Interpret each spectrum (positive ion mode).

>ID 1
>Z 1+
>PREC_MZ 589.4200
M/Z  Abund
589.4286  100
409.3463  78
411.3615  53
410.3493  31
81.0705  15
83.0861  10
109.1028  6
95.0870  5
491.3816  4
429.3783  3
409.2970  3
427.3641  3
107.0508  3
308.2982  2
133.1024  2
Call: By mass alone: 83.0861 C6H11+, 81.0705 C6H9+. RT = 5.8 min

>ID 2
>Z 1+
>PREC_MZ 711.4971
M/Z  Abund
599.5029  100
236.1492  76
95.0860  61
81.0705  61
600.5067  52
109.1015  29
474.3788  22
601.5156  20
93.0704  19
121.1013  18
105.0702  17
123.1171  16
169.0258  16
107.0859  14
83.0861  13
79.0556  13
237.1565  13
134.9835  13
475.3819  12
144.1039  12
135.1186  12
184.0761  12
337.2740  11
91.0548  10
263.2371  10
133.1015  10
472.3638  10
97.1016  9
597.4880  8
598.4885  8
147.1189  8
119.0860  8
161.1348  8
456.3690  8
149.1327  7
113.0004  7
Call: C40H72O8P+; most likely C40H71O8P as [M+H]+. No structure assigned. RT = 5.4 min.
Fragment ions: 599.5029 C39H67O4+; 337.2740 C21H37O3+; 263.2371 C18H31O+; 169.0258 C4H10O5P+; 149.1327 C11H17+; 134.9835 C3H4O4P+; 133.1015 C10H13+; 123.1171 C9H15+; 121.1013 C9H13+; 119.0860 C9H11+; 113.0004 CH6O4P+; 109.1015 C8H13+; 107.0859 C8H11+; 105.0702 C8H9+; 97.1016 C7H13+; 95.0860 C7H11+; 93.0704 C7H9+; 91.0548 C7H7+; 83.0861 C6H11+; 81.0705 C6H9+
Ranked candidates for C40H71O8P [M+H]+: CCCCCC=CCC=CCCCCCCCC(=O)OCC(COP(=O)(O)OC)OC(=O)CCCCCCCC=CCC=CCCCCC: 0.30; none of these: 0.70

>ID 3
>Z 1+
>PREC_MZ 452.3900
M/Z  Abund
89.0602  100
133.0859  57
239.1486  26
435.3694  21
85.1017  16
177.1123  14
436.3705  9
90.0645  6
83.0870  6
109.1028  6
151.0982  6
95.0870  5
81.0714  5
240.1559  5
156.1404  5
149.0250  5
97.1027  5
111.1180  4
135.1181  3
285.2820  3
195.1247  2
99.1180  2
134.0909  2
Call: By mass alone: 151.0982 C7H11N4+, 89.0602 C4H9O2+, 85.1017 C6H13+. Commonly read as 89.0602 (polyethylene glycol unit), though other structures fit. RT = 5.8 min

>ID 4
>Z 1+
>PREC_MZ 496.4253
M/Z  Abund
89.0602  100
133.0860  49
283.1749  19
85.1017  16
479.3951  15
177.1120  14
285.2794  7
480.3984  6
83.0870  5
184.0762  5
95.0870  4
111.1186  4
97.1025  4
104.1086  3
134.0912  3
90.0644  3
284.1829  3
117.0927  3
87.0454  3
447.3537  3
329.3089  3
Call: By mass alone: 89.0602 C4H9O2+, 85.1017 C6H13+. Commonly read as 89.0602 (polyethylene glycol unit), though other structures fit. RT = 5.8 min

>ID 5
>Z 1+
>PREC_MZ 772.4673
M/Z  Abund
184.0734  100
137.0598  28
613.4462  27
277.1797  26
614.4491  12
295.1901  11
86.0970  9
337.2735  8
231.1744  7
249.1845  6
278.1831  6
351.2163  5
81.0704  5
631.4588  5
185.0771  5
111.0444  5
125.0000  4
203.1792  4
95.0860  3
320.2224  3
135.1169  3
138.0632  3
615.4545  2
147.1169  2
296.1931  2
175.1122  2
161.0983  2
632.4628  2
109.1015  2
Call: By mass alone: 86.0970 C5H12N+, 81.0704 C6H9+. RT = 5.6 min

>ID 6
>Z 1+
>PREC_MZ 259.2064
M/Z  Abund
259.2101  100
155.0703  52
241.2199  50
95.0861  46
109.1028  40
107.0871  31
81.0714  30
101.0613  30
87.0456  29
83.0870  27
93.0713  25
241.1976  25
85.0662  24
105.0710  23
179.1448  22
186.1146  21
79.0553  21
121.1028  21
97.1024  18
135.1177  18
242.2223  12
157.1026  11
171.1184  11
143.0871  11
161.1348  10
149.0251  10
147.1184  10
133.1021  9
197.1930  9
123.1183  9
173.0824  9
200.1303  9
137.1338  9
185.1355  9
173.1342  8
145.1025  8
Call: By mass alone: 135.1177 C10H15+, 133.1021 C10H13+, 95.0861 C7H11+. RT = 5.3 min

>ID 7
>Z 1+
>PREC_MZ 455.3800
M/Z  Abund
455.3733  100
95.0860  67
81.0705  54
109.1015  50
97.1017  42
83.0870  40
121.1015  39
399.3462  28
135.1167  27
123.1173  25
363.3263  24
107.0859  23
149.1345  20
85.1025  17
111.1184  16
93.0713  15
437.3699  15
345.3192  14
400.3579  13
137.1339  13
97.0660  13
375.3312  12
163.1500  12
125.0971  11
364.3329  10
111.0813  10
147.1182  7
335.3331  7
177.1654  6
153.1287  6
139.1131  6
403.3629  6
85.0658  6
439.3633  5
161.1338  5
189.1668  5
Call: Precursor loses H2O to 437.3699. By mass alone: 135.1167 C10H15+, 125.0971 C8H13O+, 123.1173 C9H15+, 121.1015 C9H13+, 111.0813 C7H11O+, 109.1015 C8H13+, 107.0859 C8H11+, 97.1017 C7H13+, 95.0860 C7H11+, 85.0658 C5H9O+, 81.0705 C6H9+. RT = 5.8 min

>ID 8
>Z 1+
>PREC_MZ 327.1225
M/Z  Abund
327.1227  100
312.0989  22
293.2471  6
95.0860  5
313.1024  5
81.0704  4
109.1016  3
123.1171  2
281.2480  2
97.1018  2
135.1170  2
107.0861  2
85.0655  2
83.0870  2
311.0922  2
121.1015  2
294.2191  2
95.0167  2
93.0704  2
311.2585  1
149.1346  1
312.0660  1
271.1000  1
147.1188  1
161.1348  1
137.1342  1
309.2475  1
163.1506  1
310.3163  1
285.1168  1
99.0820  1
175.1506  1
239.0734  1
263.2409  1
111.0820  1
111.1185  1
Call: Best ion formula, uncertain: C19H19O5+. RT = 5.5 min.
Fragment ions: 327.1227 C19H19O5+ precursor; 312.0989 C18H16O5+•; 311.0922 C18H15O5+ (CH4 lost); 121.1015 C9H13+; 109.1016 C8H13+; 107.0861 C8H11+; 97.1018 C7H13+; 95.0860 C7H11+; 93.0704 C7H9+; 85.0655 C5H9O+; 81.0704 C6H9+

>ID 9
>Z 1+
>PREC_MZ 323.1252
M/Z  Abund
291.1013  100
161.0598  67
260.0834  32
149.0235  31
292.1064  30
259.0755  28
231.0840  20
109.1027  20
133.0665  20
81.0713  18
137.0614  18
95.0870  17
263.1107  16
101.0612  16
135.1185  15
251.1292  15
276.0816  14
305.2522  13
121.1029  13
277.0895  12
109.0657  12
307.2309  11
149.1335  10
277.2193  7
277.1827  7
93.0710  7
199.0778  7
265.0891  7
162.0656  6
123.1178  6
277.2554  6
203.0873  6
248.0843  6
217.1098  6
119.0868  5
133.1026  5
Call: By mass alone: 149.1335 C11H17+, 123.1178 C9H15+, 109.0657 C7H9O+. RT = 5.1 min

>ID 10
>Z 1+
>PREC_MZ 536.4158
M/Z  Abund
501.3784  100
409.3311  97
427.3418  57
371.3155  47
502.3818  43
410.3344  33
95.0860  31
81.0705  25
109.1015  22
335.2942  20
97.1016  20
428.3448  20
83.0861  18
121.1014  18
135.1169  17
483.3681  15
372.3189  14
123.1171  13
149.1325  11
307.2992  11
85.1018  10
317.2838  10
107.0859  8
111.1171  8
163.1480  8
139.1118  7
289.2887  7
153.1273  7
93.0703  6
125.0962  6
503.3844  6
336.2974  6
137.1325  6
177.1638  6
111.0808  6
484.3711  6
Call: Best ion formula, uncertain: C28H58NO8+. This ion alone may not settle the call. RT = 5.5 min.
Fragment ions: 501.3784 C28H53O7+ (H2O + NH3 lost); 483.3681 C28H51O6+ (2 H2O + NH3 lost); 427.3418 C25H47O5+; 409.3311 C25H45O4+; 371.3155 C22H43O4+; 289.2887 C21H37+; 177.1638 C13H21+; 163.1480 C12H19+; 153.1273 C10H17O+; 149.1325 C11H17+; 139.1118 C9H15O+; 137.1325 C10H17+; 135.1169 C10H15+; 125.0962 C8H13O+; 123.1171 C9H15+; 121.1014 C9H13+; 111.1171 C8H15+; 111.0808 C7H11O+; 109.1015 C8H13+; 107.0859 C8H11+; 97.1016 C7H13+; 95.0860 C7H11+; 93.0703 C7H9+; 85.1018 C6H13+; 83.0861 C6H11+; 81.0705 C6H9+

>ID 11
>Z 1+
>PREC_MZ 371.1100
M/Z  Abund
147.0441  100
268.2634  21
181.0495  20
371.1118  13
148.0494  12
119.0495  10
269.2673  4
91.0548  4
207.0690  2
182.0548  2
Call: C20H19O7+; most likely C20H18O7 as [M+H]+. No structure assigned. RT = 5.0 min.
Fragment ions: 371.1118 C20H19O7+ precursor; 181.0495 C9H9O4+; 147.0441 C9H7O2+; 119.0495 C8H7O+
Ranked candidates for C20H18O7 [M+H]+: COc1cc(C=CC(=O)OC(=O)C=Cc2ccc(O)cc2)cc(OC)c1O: 0.09; COc1cc(C=CC(=O)Oc2ccc(C=CC(=O)O)cc2)cc(OC)c1O (in silico): 0.05; COc1cc(C=CC(=O)O)cc(OC)c1OC(=O)C=Cc1ccc(O)cc1 (in silico): 0.03; none of these: 0.83

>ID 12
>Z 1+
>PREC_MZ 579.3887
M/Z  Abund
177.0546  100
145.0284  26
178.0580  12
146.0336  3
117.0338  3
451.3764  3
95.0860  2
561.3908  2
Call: Best ion formula, uncertain: C33H55O8+. This ion alone may not settle the call. RT = 5.8 min.
Fragment ions: 177.0546 C10H9O3+; 145.0284 C9H5O2+

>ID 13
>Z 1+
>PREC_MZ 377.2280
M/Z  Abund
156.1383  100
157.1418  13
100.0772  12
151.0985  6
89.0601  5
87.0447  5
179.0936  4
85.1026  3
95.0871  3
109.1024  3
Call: Best ion formula, uncertain: C29H29+. Possibly formed in the source. Much of the strong signal is not assigned to this ion. RT = 5.8 min

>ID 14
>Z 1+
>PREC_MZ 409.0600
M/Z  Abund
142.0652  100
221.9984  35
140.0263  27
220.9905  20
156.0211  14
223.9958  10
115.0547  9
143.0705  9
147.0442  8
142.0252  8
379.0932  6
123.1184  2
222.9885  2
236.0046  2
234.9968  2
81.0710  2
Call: By mass alone: 142.0652 C10H8N+, 115.0547 C9H7+. RT = 4.1 min

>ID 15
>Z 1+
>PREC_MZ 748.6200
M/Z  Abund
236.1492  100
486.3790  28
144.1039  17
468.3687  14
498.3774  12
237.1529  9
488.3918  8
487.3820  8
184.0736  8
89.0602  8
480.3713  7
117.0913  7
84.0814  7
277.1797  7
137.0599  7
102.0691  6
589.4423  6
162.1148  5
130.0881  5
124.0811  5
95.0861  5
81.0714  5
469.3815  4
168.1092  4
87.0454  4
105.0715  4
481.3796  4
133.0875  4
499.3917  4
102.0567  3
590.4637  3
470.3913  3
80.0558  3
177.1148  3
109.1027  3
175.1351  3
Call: By mass alone: 117.0913 C6H13O2+, 89.0602 C4H9O2+, 84.0814 C5H10N+. RT = 5.8 min

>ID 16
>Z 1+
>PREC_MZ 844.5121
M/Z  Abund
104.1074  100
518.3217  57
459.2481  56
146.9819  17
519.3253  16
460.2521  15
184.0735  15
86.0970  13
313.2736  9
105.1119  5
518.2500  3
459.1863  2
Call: By mass alone: 104.1074 C5H14NO+, 86.0970 C5H12N+. Commonly read as 104.1074 (choline), though other structures fit. RT = 5.2 min

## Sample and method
Organism or sample type: Zea mays
MS platform: Q-Exactive
Health: healthy
Method: Q-Exactive LC-MS/MS
Study: 3D-Maize I
MassIVE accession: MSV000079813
